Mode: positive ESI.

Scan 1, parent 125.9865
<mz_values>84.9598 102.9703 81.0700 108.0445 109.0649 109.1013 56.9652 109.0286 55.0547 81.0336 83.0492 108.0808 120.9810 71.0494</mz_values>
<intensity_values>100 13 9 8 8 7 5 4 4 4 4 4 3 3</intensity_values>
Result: Probably not a sample metabolite as such: calcium adduct ion, CaC3H4NO2+. (p = 0.65). Retention 141 s.

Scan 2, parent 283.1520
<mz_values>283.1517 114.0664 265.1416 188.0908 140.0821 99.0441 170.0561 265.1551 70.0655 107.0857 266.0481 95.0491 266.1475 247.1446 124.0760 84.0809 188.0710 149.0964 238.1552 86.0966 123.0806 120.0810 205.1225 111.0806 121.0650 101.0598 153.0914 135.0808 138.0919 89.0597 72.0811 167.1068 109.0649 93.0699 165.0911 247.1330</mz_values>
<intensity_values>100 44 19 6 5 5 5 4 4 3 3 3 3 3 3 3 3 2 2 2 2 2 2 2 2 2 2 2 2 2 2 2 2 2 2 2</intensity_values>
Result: Tentative composition C13H24NaO5+. A better scan would help confirm this. Retention 145 s.

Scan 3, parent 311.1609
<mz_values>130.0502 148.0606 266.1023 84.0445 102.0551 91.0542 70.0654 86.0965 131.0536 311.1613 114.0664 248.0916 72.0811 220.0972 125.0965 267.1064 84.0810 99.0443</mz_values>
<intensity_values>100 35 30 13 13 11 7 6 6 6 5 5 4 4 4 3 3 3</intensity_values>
<label>"C5H8NO3+ (loss of C10H15NO2)" "C5H10NO4+ (loss of C10H13NO)" "C13H16NO5+ (loss of C2H7N)" "C4H6NO+" "C4H8NO2+" "C7H7+" "C4H8N+" "C5H12N+" "" "C15H23N2O5+ precursor" "" "C13H14NO4+ (loss of C2H9NO)" "C4H10N+" "C12H14NO3+ (loss of C3H9NO2)" "" "" "" ""</label>
Result: C15H23N2O5+; most likely C15H19NO5 as [M+NH4]+. No structure assigned. Likely class: Carboxylic acids and derivatives. (p = 0.85). Retention 149 s.
Structure candidates for C15H19NO5 [M+NH4]+, most likely first: 2-(2-phenylbutanoylamino)pentanedioic acid, CCC(C(=O)NC(CCC(=O)O)C(=O)O)c1ccccc1: 0.18; 2-(4-phenylbutanoylamino)pentanedioic acid, O=C(O)CCC(NC(=O)CCCc1ccccc1)C(=O)O: 0.14; something else: 0.68

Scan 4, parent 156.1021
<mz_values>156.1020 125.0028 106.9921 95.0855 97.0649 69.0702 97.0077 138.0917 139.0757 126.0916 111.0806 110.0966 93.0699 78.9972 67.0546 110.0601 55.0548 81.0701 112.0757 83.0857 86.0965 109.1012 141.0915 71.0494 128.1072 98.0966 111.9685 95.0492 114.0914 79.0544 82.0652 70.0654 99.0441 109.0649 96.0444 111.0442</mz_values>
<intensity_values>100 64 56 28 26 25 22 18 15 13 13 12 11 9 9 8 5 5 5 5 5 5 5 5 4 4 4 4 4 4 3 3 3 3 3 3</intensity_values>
<label>"C8H14NO2+ precursor" "" "" "C7H11+ (loss of CH3NO2)" "C6H9O+ (loss of C2H5NO)" "C5H9+ (loss of C3H5NO2)" "" "C8H12NO+ (loss of H2O)" "C8H11O2+ (loss of NH3)" "C7H12NO+ (loss of CH2O)" "C7H11O+ (loss of CH3NO)" "C7H12N+ (loss of CH2O2)" "C7H9+ (loss of CH5NO2)" "" "C5H7+ (loss of C3H7NO2)" "C6H8NO+ (loss of C2H6O)" "C4H7+ (loss of C4H7NO2)" "C6H9+ (loss of C2H5NO2)" "C6H10NO+ (loss of C2H4O)" "C6H11+ (loss of C2H3NO2)" "C5H12N+ (loss of C3H2O2)" "" "" "C4H7O+ (loss of C4H7NO)" "C7H14NO+ (loss of CO)" "C6H12N+ (loss of C2H2O2)" "" "C6H7O+ (loss of C2H7NO)" "C6H12NO+ (loss of C2H2O)" "C6H7+ (loss of C2H7NO2)" "C5H8N+ (loss of C3H6O2)" "C4H8N+ (loss of C4H6O2)" "C5H7O2+ (loss of C3H7N)" "C7H9O+ (loss of CH5NO)" "C5H6NO+ (loss of C3H8O)" "C6H7O2+ (loss of C2H7N)"</label>
Result: C8H14NO2+; most likely C8H13NO2 as [M+H]+. No structure assigned. (p = 0.80). Retention 151 s.

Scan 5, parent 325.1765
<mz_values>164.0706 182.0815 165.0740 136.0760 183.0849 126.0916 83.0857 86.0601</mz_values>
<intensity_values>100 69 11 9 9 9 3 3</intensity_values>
<label>"C9H10NO2+ (loss of C7H15NO3)" "C9H12NO3+ (loss of C7H13NO2)" "" "C8H10NO+ (loss of C8H15NO4)" "" "C7H12NO+ (loss of C9H13NO4)" "" ""</label>
Result: Tentative composition C16H25N2O5+. A better scan would help confirm this. (p = 0.75). Retention 160 s.

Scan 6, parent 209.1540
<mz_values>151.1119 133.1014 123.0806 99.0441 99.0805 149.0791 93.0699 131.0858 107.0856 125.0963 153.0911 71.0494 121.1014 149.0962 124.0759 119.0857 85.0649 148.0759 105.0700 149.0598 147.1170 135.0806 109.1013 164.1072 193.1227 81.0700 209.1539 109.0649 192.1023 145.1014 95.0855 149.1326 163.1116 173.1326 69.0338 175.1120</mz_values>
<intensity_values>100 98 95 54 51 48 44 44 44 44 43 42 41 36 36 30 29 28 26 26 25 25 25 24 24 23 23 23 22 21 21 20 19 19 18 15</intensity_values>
<label>"C10H15O+ (loss of C3H6O)" "C10H13+ (loss of C3H8O2)" "C8H11O+ (loss of C5H10O)" "C5H7O2+ (loss of C8H14)" "C6H11O+ (loss of C7H10O)" "" "C7H9+ (loss of C6H12O2)" "C10H11+ (loss of C3H10O2)" "C8H11+ (loss of C5H10O2)" "C8H13O+ (loss of C5H8O)" "C9H13O2+ (loss of C4H8)" "C4H7O+ (loss of C9H14O)" "C9H13+ (loss of C4H8O2)" "C10H13O+ (loss of C3H8O)" "" "C9H11+ (loss of C4H10O2)" "C5H9O+ (loss of C8H12O)" "" "C8H9+ (loss of C5H12O2)" "" "C11H15+ (loss of C2H6O2)" "C9H11O+ (loss of C4H10O)" "C8H13+ (loss of C5H8O2)" "" "C12H17O2+ (loss of CH4)" "C6H9+ (loss of C7H12O2)" "C13H21O2+ precursor" "C7H9O+ (loss of C6H12O)" "" "C11H13+ (loss of C2H8O2)" "C7H11+ (loss of C6H10O2)" "C11H17+ (loss of C2H4O2)" "C11H15O+ (loss of C2H6O)" "C13H17+ (loss of 2 H2O)" "C4H5O+ (loss of C9H16O)" "C12H15O+ (loss of CH6O)"</label>
Result: C13H21O2+; most likely C13H20O2 as [M+H]+. No structure assigned. (p = 0.77). Retention 161 s.
Structure candidates for C13H20O2 [M+H]+, most likely first: CC(=O)C=CC12OC1(C)CCCC2(C)C: 0.22; 3,5,5-trimethyl-4-(3-oxobutyl)cyclohex-2-en-1-one, CC(=O)CCC1C(C)=CC(=O)CC1(C)C: 0.09; something else: 0.69

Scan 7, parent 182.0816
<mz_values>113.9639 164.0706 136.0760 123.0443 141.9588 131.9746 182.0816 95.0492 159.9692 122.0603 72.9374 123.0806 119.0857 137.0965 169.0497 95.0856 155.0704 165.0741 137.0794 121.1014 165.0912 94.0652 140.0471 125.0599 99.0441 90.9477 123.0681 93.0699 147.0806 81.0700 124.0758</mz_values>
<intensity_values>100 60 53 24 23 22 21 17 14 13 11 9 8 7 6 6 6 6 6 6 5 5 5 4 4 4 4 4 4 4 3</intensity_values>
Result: C9H12NO3+; most likely C9H11NO3 as [M+H]+. No structure assigned. Retention 162 s.

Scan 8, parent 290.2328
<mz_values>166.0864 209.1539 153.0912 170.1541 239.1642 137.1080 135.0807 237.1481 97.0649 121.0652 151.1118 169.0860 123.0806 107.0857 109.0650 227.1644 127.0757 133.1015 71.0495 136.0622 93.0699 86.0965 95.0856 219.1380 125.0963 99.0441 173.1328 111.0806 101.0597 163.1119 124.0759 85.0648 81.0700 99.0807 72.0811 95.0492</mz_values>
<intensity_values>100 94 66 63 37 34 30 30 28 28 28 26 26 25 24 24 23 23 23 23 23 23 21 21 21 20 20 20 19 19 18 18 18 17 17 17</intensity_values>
<label>"" "C13H21O2+ (loss of C2H11NO2)" "C9H13O2+ (loss of C6H19NO2)" "C10H20NO+ (loss of C5H12O3)" "" "" "C9H11O+ (loss of C6H21NO3)" "" "C6H9O+ (loss of C9H23NO3)" "C8H9O+ (loss of C7H23NO3)" "C10H15O+ (loss of C5H17NO3)" "" "C8H11O+ (loss of C7H21NO3)" "C8H11+ (loss of C7H21NO4)" "C7H9O+ (loss of C8H23NO3)" "C13H23O3+ (loss of C2H9NO)" "C7H11O2+ (loss of C8H21NO2)" "C10H13+ (loss of C5H19NO4)" "C4H7O+" "" "C7H9+ (loss of C8H23NO4)" "" "C7H11+ (loss of C8H21NO4)" "" "C8H13O+ (loss of C7H19NO3)" "C5H7O2+ (loss of C10H25NO2)" "C13H17+ (loss of C2H15NO4)" "C7H11O+ (loss of C8H21NO3)" "C5H9O2+ (loss of C10H23NO2)" "" "" "C5H9O+" "C6H9+" "C6H11O+ (loss of C9H21NO3)" "" "C6H7O+ (loss of C9H25NO3)"</label>
Result: Tentative composition C15H32NO4+. (p = 0.63). Retention 164 s.

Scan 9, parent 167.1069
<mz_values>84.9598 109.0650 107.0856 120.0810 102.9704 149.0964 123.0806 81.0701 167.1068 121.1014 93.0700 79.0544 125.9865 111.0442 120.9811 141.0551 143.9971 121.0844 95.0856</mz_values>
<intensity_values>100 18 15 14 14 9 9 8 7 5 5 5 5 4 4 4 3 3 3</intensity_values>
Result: Precursor loses C2H4O2 to 107.0856. By mass alone: 149.0964 C10H13O+, 123.0806 C8H11O+, 121.1014 C9H13+, 120.0810 C8H10N+, 109.0650 C7H9O+, 107.0856 C8H11+, 93.0700 C7H9+, 81.0701 C6H9+. Retention 164 s.

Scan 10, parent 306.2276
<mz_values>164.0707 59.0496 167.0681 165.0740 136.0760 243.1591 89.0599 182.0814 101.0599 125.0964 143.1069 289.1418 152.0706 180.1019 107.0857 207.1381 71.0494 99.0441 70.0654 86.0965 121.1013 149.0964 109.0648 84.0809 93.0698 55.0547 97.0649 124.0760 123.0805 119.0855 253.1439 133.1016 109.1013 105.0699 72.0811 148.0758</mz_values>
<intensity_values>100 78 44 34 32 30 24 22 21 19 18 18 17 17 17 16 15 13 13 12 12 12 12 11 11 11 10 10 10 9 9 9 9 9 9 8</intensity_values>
<label>"" "C3H7O+" "" "" "" "C13H23O4+ (loss of C2H9NO)" "C4H9O2+" "" "C5H9O2+" "C8H13O+ (loss of C7H19NO4)" "C8H15O2+ (loss of C7H17NO3)" "" "C8H10NO2+ (loss of C7H22O3)" "" "C8H11+ (loss of C7H21NO5)" "C13H19O2+ (loss of C2H13NO3)" "C4H7O+" "C5H7O2+" "" "" "C9H13+ (loss of C6H19NO5)" "C10H13O+ (loss of C5H19NO4)" "C7H9O+ (loss of C8H23NO4)" "" "C7H9+" "C4H7+" "C6H9O+" "" "C8H11O+ (loss of C7H21NO4)" "C9H11+ (loss of C6H21NO5)" "" "C10H13+ (loss of C5H19NO5)" "C8H13+ (loss of C7H19NO5)" "C8H9+" "" ""</label>
Result: Tentative composition C15H32NO5+. (p = 0.56). Retention 167 s.

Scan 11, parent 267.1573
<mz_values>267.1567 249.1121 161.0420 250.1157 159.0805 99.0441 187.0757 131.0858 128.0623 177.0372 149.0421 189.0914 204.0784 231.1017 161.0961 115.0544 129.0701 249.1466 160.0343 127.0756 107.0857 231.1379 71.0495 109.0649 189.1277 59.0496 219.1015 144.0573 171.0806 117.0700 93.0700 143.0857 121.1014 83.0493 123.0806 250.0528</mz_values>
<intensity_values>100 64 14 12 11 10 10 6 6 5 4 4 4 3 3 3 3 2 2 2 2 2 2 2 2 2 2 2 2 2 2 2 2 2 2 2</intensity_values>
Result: Tentative composition C13H24NaO4+. A better scan would help confirm this. Retention 168 s.

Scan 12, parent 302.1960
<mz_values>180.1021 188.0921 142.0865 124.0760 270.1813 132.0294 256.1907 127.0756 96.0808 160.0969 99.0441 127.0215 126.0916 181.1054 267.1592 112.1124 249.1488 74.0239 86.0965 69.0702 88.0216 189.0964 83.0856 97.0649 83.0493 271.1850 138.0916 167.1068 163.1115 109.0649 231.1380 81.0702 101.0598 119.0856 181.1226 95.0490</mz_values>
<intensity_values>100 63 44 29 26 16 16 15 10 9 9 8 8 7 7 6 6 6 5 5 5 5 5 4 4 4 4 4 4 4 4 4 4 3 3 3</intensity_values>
<label>"" "C8H14NO4+ (loss of C7H14O)" "C7H12NO2+ (loss of C8H16O3)" "C7H10NO+ (loss of C8H18O4)" "" "C4H6NO4+ (loss of C11H22O)" "C14H26NO3+ (loss of CH2O2)" "C7H11O2+ (loss of C8H17NO3)" "C6H10N+" "C7H14NO3+ (loss of C8H14O2)" "C5H7O2+" "" "C7H12NO+ (loss of C8H16O4)" "" "C15H23O4+ (loss of H2O + NH3)" "C7H14N+ (loss of C8H14O5)" "C15H21O3+ (loss of 2 H2O + NH3)" "C2H4NO2+" "C5H12N+" "C5H9+" "" "" "C6H11+" "C6H9O+" "C5H7O+" "" "C8H12NO+ (loss of C7H16O4)" "C10H15O2+ (loss of C5H13NO3)" "" "" "" "" "" "" "" ""</label>
Result: Ion formula C15H28NO5+; adduct and structure open. A better scan would help confirm this. (p = 0.92). Retention 171 s.

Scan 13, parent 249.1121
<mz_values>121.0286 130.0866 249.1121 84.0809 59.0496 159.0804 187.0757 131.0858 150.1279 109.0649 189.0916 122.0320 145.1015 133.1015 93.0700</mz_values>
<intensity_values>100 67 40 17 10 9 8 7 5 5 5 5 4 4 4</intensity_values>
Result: By mass alone: 131.0858 C10H11+, 130.0866 C6H12NO2+, 109.0649 C7H9O+, 84.0809 C5H10N+, 59.0496 C3H7O+. Retention 172 s.

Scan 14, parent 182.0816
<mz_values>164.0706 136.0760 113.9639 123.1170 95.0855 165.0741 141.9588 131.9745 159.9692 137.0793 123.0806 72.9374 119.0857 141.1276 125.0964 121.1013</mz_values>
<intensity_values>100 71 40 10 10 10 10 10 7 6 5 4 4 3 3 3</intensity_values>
<label>"C9H10NO2+ (loss of H2O)" "C8H10NO+ (loss of CH2O2)" "" "" "C7H11+ (loss of C2HNO3)" "" "" "" "" "" "C8H11O+ (loss of CHNO2)" "" "" "" "" ""</label>
Result: C9H12NO3+; most likely C9H11NO3 as [M+H]+. No structure assigned. (p = 0.90). Retention 174 s.

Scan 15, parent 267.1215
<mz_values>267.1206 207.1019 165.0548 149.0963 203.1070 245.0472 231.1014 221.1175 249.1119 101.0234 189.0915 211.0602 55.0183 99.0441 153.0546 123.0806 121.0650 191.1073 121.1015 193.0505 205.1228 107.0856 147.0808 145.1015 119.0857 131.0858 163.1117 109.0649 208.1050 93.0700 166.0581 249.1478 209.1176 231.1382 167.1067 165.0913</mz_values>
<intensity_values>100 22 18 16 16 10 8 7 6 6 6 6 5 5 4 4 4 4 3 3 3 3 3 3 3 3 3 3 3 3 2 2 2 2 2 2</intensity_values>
<label>"C12H20NaO5+ precursor" "C12H15O3+ (loss of H5NaO2)" "C9H9O3+ (loss of C3H11NaO2)" "C10H13O+ (loss of C2H7NaO4)" "" "" "" "" "" "C4H5O3+ (loss of C8H15NaO2)" "C12H13O2+ (loss of H7NaO3)" "" "C3H3O+" "C5H7O2+ (loss of C7H13NaO3)" "C8H9O3+ (loss of C4H11NaO2)" "C8H11O+ (loss of C4H9NaO4)" "C8H9O+ (loss of C4H11NaO4)" "C12H15O2+ (loss of H5NaO3)" "C9H13+ (loss of C3H7NaO5)" "" "" "C8H11+ (loss of C4H9NaO5)" "C10H11O+ (loss of C2H9NaO4)" "C11H13+ (loss of CH7NaO5)" "C9H11+ (loss of C3H9NaO5)" "C10H11+ (loss of C2H9NaO5)" "C11H15O+ (loss of CH5NaO4)" "C7H9O+ (loss of C5H11NaO4)" "" "C7H9+ (loss of C5H11NaO5)" "" "" "C12H17O3+ (loss of H3NaO2)" "" "C10H15O2+ (loss of C2H5NaO3)" "C10H13O2+ (loss of C2H7NaO3)"</label>
Result: C12H20NaO5+; most likely C12H20O5 as [M+Na]+. No structure assigned. Another ion of the same compound would help confirm this. (p = 0.81). Retention 197 s.

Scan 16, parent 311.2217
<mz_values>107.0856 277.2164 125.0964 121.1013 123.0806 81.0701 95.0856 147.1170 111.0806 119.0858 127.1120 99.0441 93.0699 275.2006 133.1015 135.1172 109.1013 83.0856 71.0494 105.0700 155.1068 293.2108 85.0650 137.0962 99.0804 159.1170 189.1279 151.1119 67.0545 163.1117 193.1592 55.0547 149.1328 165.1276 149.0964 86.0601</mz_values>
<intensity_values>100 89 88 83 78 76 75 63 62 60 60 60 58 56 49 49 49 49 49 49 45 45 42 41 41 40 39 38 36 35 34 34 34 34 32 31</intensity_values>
<label>"C8H11+" "" "C8H13O+ (loss of C10H18O3)" "C9H13+ (loss of C9H18O4)" "C8H11O+ (loss of C10H20O3)" "C6H9+" "C7H11+" "C11H15+ (loss of C7H16O4)" "C7H11O+" "C9H11+ (loss of C9H20O4)" "C8H15O+ (loss of C10H16O3)" "C5H7O2+" "C7H9+" "C18H27O2+ (loss of 2 H2O)" "C10H13+ (loss of C8H18O4)" "C10H15+ (loss of C8H16O4)" "C8H13+" "C6H11+" "C4H7O+" "C8H9+" "C9H15O2+ (loss of C9H16O2)" "C18H29O3+ (loss of H2O)" "C5H9O+" "C9H13O+ (loss of C9H18O3)" "C6H11O+" "C12H15+ (loss of C6H16O4)" "" "C10H15O+ (loss of C8H16O3)" "C5H7+" "C11H15O+ (loss of C7H16O3)" "C13H21O+ (loss of C5H10O3)" "C4H7+" "C11H17+ (loss of C7H14O4)" "C11H17O+ (loss of C7H14O3)" "C10H13O+ (loss of C8H18O3)" ""</label>
Result: C18H31O4+; most likely C18H30O4 as [M+H]+. No structure assigned. (p = 0.80). Retention 197 s.
